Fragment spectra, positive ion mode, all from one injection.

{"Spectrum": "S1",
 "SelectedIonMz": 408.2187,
 "data": [[84.0412, 17], [84.0771, 10], [86.0955, 29, "C5H12N+"], [93.0693, 11, "C7H9+"], [98.0588, 12, "C5H8NO+"], [110.0690, 27], [120.0791, 100, "C8H10N+"], [129.0644, 10], [129.1004, 46], [132.0994, 10], [136.0741, 51, "C8H10NO+"], [157.1322, 10], [159.0924, 17], [197.1250, 27], [198.1276, 10], [215.1340, 18], [226.1195, 18, "C15H16NO+"], [236.1384, 10], [242.0950, 11], [243.1310, 11], [249.1161, 12], [346.1758, 17, "C23H24NO2+"]]}
Result: Best ion formula, uncertain: C25H30NO4+. A better scan would help confirm this. Elutes at 3.6 min.

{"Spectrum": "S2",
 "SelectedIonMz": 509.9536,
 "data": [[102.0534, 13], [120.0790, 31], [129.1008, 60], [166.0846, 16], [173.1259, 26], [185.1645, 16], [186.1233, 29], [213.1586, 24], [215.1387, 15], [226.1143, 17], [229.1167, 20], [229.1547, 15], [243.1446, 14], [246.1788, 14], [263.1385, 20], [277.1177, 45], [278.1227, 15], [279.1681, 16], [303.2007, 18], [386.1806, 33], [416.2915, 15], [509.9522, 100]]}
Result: Low-mass fragments fit 120.0790 C8H10N+, 102.0534 C4H8NO2+. Possible markers: 120.0790 (phenylalanine immonium). No formula scored well. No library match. Elutes at 3.7 min.

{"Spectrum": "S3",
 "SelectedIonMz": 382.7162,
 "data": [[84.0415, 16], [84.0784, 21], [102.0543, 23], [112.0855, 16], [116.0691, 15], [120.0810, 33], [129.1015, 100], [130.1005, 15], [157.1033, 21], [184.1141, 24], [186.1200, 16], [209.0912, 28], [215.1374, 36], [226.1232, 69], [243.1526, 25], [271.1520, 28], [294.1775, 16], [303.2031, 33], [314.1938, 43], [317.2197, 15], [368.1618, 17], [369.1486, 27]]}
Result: Low-mass fragments fit 129.1015 C6H13N2O+, 116.0691 C5H10NO2+, 112.0855 C5H10N3+, 102.0543 C4H8NO2+. No formula scored well. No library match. Elutes at 3.7 min.

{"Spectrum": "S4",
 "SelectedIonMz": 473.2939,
 "data": [[120.0787, 25], [129.1036, 17], [136.0748, 41, "C8H10NO+"], [173.1251, 24], [182.0812, 17, "C12H10N2+•"], [183.1140, 16], [183.1434, 30], [185.1627, 14, "C10H21N2O+"], [197.1312, 14, "C15H17+"], [201.1217, 33, "C9H17N2O3+"], [213.1627, 21, "C16H21+"], [215.1373, 100, "C10H19N2O3+"], [216.1381, 21], [229.1539, 17, "C11H21N2O3+"], [231.1101, 12, "C13H15N2O2+"], [231.1674, 21, "C11H23N2O3+"], [242.1503, 12], [243.1331, 53, "C11H19N2O4+"], [270.1906, 13], [326.1743, 13, "C20H24NO3+"], [343.2007, 17, "C20H27N2O3+"], [468.3638, 15]]}
Result: Best ion formula, uncertain: C22H41N4O7+. A better scan would help confirm this. Elutes at 3.7 min.

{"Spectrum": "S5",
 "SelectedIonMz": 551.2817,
 "data": [[86.0931, 8], [110.0689, 7], [113.0693, 7, "C5H9N2O+"], [115.0849, 8, "C5H11N2O+"], [120.0801, 8, "C8H10N+"], [136.0743, 10, "C8H10NO+"], [141.1007, 6, "C7H13N2O+"], [155.0802, 8, "C7H11N2O2+"], [166.0837, 25, "C7H10N4O+•"], [183.1119, 9, "C9H15N2O2+"], [201.1216, 100, "C9H17N2O3+"], [202.1282, 11, "C7H16N5O2+"], [207.1114, 13, "C11H15N2O2+"], [215.1397, 20, "C13H17N3+•"], [228.1329, 9, "C10H18N3O3+"], [229.1181, 9, "C11H13N6+"], [229.1555, 10], [235.1096, 8, "C17H15O+"], [243.1141, 9, "C19H15+"], [289.1169, 7], [306.1446, 31, "C17H22O5+•"], [369.1733, 19, "C16H25N4O6+"]]}
Result: Ion C25H39N6O8+, likely [M+H]+ of C25H38N6O8; structure open. Elutes at 3.7 min.

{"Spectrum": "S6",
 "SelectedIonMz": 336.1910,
 "data": [[86.0945, 26], [103.0530, 7, "C8H7+"], [105.0735, 7], [107.0514, 11], [120.0789, 100, "C8H10N+"], [127.0833, 10], [129.1011, 8, "C6H13N2O+"], [131.0492, 11], [143.0433, 7, "C5H7N2O3+"], [143.1164, 48, "C7H15N2O+"], [144.1196, 7], [149.0641, 13], [152.0688, 8, "C8H10NO2+"], [157.1319, 12, "C8H17N2O+"], [184.0737, 8], [187.1418, 8, "C9H19N2O2+"], [197.0702, 8], [198.1617, 8], [215.0288, 8], [245.1653, 8], [281.6952, 8], [300.0375, 7]]}
Result: Best ion formula, uncertain: C17H26N3O4+. Elutes at 3.7 min.
Structure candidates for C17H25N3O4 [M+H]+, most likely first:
  Gly-Leu-Phe, CC(C)CC(NC(=O)CN)C(=O)NC(Cc1ccccc1)C(=O)O, p=0.36
  Leu-Gly-Phe, CC(C)CC(N)C(=O)NCC(=O)NC(Cc1ccccc1)C(=O)O, p=0.03
  something else, p=0.61

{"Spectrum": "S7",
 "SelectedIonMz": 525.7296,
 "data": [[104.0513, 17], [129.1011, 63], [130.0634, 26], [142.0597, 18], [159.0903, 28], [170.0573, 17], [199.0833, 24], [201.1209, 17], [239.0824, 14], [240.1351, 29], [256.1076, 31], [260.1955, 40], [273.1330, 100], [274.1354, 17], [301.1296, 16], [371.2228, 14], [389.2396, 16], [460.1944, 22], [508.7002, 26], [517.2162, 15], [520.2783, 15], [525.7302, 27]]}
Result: Precursor loses NH3 to 508.7002. Low-mass fragments fit 159.0903 C10H11N2+, 142.0597 C5H8N3O2+, 130.0634 C9H8N+. Possible markers: 159.0903 (tryptophan immonium), 130.0634 (indole methylene). No formula scored well. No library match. Elutes at 3.7 min.

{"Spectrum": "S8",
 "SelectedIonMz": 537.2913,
 "data": [[84.0791, 9, "C5H10N+"], [120.0785, 44], [136.0732, 100, "C6H8N4+•"], [159.0876, 9], [167.0802, 8, "C8H11N2O2+"], [201.1201, 14], [212.1092, 8], [215.1351, 45], [216.1394, 8], [229.1520, 21, "C11H21N2O3+"], [233.1634, 20, "C14H21N2O+"], [243.1299, 30], [244.0876, 11], [247.1068, 15, "C13H15N2O3+"], [265.1187, 18], [278.1335, 9], [295.1658, 50, "C20H23O2+"], [309.1662, 8, "C17H25O5+"], [344.1554, 8], [372.1684, 9], [385.2083, 9, "C22H29N2O4+"], [474.2666, 9]]}
Result: Ion C26H41N4O8+, likely [M+H]+ of C26H40N4O8; structure open. Class: Polypeptides. A better scan would help confirm this. Elutes at 3.7 min.

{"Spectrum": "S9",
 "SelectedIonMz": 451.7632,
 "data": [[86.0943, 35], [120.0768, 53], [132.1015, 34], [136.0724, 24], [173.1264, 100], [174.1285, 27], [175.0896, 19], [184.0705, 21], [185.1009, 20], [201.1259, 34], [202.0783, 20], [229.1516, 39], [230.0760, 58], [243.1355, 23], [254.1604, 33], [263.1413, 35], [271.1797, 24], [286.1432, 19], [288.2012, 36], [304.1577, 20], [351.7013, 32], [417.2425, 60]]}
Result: Low-mass fragments fit 132.1015 C6H14NO2+. No formula scored well. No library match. Elutes at 3.7 min.

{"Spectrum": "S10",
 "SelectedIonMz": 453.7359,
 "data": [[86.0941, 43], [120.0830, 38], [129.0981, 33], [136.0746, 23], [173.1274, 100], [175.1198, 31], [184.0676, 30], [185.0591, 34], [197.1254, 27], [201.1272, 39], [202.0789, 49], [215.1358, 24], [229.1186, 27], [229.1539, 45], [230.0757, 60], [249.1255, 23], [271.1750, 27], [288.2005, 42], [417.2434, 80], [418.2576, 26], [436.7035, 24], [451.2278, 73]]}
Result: No formula scored well. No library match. Elutes at 3.7 min.

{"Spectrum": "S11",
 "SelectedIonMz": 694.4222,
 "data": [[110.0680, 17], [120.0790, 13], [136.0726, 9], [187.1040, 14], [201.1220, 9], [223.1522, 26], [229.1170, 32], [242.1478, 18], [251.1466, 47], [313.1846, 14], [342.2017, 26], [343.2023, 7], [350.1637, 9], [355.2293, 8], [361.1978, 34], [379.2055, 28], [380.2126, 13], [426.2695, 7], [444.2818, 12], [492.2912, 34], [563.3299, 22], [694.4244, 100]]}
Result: Low-mass fragments fit 120.0790 C8H10N+. Possible markers: 120.0790 (phenylalanine immonium). No formula scored well. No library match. Elutes at 3.7 min.

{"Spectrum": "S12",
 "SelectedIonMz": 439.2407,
 "data": [[120.0783, 25], [129.1000, 16], [130.0841, 6], [147.1110, 21, "C6H15N2O2+"], [156.0999, 13, "C8H14NO2+"], [183.1104, 11, "C9H15N2O2+"], [193.0995, 10, "C15H13+"], [201.1221, 100, "C9H17N2O3+"], [202.1218, 13, "C13H16NO+"], [215.1431, 9], [226.0790, 7], [228.1356, 8, "C15H18NO+"], [243.1068, 31, "C11H17NO5+•"], [247.1092, 8], [259.1085, 7], [262.1196, 10], [322.1783, 7, "C21H24NO2+"], [328.1291, 9], [345.1583, 11], [373.1469, 9], [390.1749, 9], [407.2709, 7]]}
Result: Best ion formula, uncertain: C22H35N2O7+. A better scan would help confirm this. Elutes at 3.8 min.

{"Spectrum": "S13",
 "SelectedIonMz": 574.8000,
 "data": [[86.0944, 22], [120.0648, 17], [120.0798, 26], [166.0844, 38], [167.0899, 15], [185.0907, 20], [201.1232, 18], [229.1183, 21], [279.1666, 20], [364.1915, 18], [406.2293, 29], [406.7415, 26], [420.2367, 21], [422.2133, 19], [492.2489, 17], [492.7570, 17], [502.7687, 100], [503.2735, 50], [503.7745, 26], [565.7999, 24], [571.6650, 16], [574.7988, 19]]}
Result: Low-mass fragments fit 120.0798 C8H10N+, 120.0648 C4H10NO3+. Possible markers: 120.0798 (phenylalanine immonium). No formula scored well. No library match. Elutes at 3.8 min.

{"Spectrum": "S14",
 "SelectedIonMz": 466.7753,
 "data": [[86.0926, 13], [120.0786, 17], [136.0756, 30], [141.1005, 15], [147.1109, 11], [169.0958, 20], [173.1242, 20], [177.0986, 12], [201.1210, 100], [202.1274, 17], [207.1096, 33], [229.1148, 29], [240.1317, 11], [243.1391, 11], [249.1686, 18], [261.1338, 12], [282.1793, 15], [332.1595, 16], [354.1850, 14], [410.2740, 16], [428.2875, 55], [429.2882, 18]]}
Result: Low-mass fragments fit 147.1109 C6H15N2O2+. No formula scored well. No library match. Elutes at 3.8 min.

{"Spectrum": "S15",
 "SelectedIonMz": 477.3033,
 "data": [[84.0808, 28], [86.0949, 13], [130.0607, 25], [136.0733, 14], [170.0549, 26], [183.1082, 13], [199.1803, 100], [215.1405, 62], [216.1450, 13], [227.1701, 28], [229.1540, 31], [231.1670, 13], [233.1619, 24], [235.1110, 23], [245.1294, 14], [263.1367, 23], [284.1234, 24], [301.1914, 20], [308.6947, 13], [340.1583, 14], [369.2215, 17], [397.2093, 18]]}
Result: Low-mass fragments fit 86.0949 C5H12N+, 84.0808 C5H10N+. Possible markers: 84.0808 (lysine or pipecolate immonium). No formula scored well. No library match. Elutes at 3.8 min.

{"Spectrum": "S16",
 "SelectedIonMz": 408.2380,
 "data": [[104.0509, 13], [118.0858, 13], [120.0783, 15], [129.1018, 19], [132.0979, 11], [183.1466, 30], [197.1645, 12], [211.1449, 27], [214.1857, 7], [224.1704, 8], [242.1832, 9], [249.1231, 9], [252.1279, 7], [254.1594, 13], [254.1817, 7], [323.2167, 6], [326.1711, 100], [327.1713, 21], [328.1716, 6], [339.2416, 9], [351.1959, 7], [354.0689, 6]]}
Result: Low-mass fragments fit 129.1018 C6H13N2O+, 118.0858 C5H12NO2+. No formula scored well. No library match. Elutes at 3.8 min.

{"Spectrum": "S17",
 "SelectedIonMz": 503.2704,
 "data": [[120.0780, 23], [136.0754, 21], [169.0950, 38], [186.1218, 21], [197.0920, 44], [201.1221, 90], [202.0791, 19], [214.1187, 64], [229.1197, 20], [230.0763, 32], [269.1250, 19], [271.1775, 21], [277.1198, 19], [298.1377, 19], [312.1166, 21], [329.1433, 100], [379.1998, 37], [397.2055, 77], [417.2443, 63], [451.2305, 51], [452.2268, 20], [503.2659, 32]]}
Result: Low-mass fragments fit 136.0754 C8H10NO+. Possible markers: 136.0754 (tyrosine immonium). No formula scored well. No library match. Elutes at 3.9 min.

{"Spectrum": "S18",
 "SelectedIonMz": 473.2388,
 "data": [[86.0956, 5, "C5H12N+"], [120.0788, 22, "C8H10N+"], [141.0969, 5], [155.1192, 4], [169.1297, 4], [183.1096, 5], [197.1252, 4], [200.1377, 12, "C9H18N3O2+"], [201.1219, 18, "C9H17N2O3+"], [202.1292, 4], [212.0967, 3], [215.1374, 100, "C10H19N2O3+"], [216.1411, 11], [219.1422, 4], [229.1142, 4], [229.1529, 10, "C11H21N2O3+"], [231.1102, 19, "C13H15N2O2+"], [232.1230, 4], [247.1266, 4, "C10H19N2O5+"], [253.1658, 4], [254.1555, 3], [299.1802, 3]]}
Result: Ion C24H33N4O6+, likely [M+H]+ of C24H32N4O6; structure open. Elutes at 3.9 min.
Structure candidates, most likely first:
  CC(C)C(NC(=O)C1CCCN1C(=O)C(Cc1ccccc1)NC(=O)C1CCC(=O)N1)C(=O)O as [M+H]+ (in silico), p=0.17
  CC(C)C(NC(=O)C1CCCN1C(=O)C(Cc1ccccc1)NC(=O)C(N)CCC(=O)O)C(=O)O as [M+H-H2O]+ (in silico), p=0.03
  something else, p=0.80

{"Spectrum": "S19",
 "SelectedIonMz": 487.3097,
 "data": [[86.0947, 21, "C5H12N+"], [110.0677, 13], [113.0717, 5], [120.0781, 6], [129.1015, 5, "C6H13N2O+"], [130.0419, 5], [132.1001, 9, "C6H14NO2+"], [141.0641, 9, "C6H9N2O2+"], [158.0100, 6], [159.0898, 6, "C10H11N2+"], [189.1158, 6], [197.1264, 12, "C10H17N2O2+"], [199.1785, 23, "C11H23N2O+"], [215.1377, 100, "C10H19N2O3+"], [216.1415, 7], [225.1344, 7], [243.1355, 23, "C16H19O2+"], [245.1850, 12, "C12H25N2O3+"], [252.0951, 6, "C11H14N3O4+"], [356.2167, 10], [442.2809, 6], [458.2110, 5]]}
Result: Best ion formula, uncertain: C23H43N4O7+. A better scan would help confirm this. Elutes at 4.0 min.

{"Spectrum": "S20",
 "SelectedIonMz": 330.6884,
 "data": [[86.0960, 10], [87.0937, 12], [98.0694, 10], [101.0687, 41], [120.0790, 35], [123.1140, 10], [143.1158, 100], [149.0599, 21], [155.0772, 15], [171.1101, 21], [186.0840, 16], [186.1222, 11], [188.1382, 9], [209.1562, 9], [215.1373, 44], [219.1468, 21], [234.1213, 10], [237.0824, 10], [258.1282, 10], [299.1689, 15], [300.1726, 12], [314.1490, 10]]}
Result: Low-mass fragments fit 120.0790 C8H10N+, 86.0960 C5H12N+. Possible markers: 120.0790 (phenylalanine immonium). No formula scored well. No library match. Elutes at 4.0 min.

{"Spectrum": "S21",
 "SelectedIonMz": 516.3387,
 "data": [[86.0940, 52], [129.1004, 22, "C6H13N2O+"], [136.0755, 18, "C8H10NO+"], [142.1200, 17], [143.1158, 91, "C7H15N2O+"], [159.0920, 19], [169.1333, 24], [171.1132, 70], [172.1103, 29, "C12H14N+"], [187.1445, 100], [188.1454, 16], [197.1294, 23], [215.1384, 52, "C10H19N2O3+"], [233.1492, 77, "C13H19N3O+•"], [235.1375, 17, "C8H19N4O4+"], [243.1360, 19, "C16H19O2+"], [266.1912, 15], [284.1908, 18, "C9H26N5O5+"], [285.1975, 18], [328.2260, 22, "C21H30NO2+"], [339.2352, 15], [385.2536, 17]]}
Result: Ion C24H46N5O7+, likely [M+H]+ of C24H45N5O7; structure open. Class: Carboxylic acids and derivatives. Elutes at 4.1 min.

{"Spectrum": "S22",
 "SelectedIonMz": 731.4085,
 "data": [[86.0923, 22], [146.0914, 19, "C5H12N3O2+"], [215.1370, 49, "C10H19N2O3+"], [242.1501, 44], [248.1335, 17, "C8H18N5O4+"], [276.1268, 18, "C9H18N5O5+"], [299.1721, 32], [330.1405, 18], [344.1983, 21], [361.2181, 21], [362.2093, 35, "C24H28NO2+"], [370.2075, 41], [387.1663, 18], [389.2166, 21], [415.2537, 30], [472.2516, 41], [489.2796, 36], [500.2593, 29], [517.2769, 100, "C29H41O8+"], [518.2762, 40, "C22H40N5O9+"], [562.3206, 16], [731.4067, 20, "C35H55N8O9+ (precursor)"]]}
Result: Ion C35H55N8O9+, likely [M+H]+ of C35H54N8O9; structure open. Elutes at 4.1 min.

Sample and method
Organism or sample type: Homo sapiens
MS platform: maXis
Study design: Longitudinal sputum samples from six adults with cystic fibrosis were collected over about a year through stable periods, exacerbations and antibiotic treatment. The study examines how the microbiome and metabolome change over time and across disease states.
Sample: material: sputum; method: Bruker maXis Impact II, C18 reversed-phase LC-MS/MS; clinical group: cystic fibrosis; extract: ethyl acetate and methanol
Project: Longitudinal CF Sputum Samples
Tags: Cystic Fibrosis
MassIVE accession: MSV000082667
